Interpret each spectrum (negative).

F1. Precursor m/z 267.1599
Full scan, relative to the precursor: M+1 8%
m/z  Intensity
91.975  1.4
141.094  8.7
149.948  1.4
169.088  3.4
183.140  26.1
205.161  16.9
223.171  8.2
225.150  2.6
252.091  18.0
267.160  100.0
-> Best ion formula, uncertain: C15H23O4-. RT = 105 s Collision energy 27.5.
Assigned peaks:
- 141.094 C8H13O2- (loss of C7H10O2)
- 169.088 C9H13O3- (loss of C6H10O)
- 183.140 C11H19O2- (loss of C4H4O2)
- 205.161 C14H21O- (loss of CH2O3)
- 223.171 C14H23O2- (loss of CO2)
- 225.150 C13H21O3- (loss of C2H2O)
- 267.160 C15H23O4- precursor

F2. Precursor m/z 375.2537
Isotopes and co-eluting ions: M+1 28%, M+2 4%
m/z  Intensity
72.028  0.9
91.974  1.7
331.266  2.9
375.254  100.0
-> Best ion formula, uncertain: C23H35O4-. RT = 115 s Collision energy 27.5.
Assigned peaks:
- 331.266 C22H35O2- (loss of CO2)
- 375.254 C23H35O4- precursor
Chance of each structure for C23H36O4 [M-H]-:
- CC(=CCOC(=O)CC(=O)O)CCC1C(C)=CCC2C(C)(C)CCCC12C: 7%
- C=C1CCC2C(C)(C)CCCC2(C)C1CCC(C)=CCOC(=O)CC(=O)O: 3%
- something else: 90%

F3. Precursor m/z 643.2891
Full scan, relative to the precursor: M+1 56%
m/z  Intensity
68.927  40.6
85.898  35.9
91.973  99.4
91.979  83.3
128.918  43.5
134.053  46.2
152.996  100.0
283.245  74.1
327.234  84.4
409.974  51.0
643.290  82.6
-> A weak lead: LPI 22:6, C31H49O12P, [M-H]-. Some main peaks are unassigned, so the spectrum may be mixed. RT = 138 s Collision energy 27.5.

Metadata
Organism or sample type: Mus musculus
Instrument: Thermo Q Exactive Orbitrap
Treatment: vehicle
Material: blood plasma
Medium: linoleic acid-enriched diet
Sample: chromatography: Reversed phase; Thermo Acclaim C30 (150 x 2.1mm,3um)
Study: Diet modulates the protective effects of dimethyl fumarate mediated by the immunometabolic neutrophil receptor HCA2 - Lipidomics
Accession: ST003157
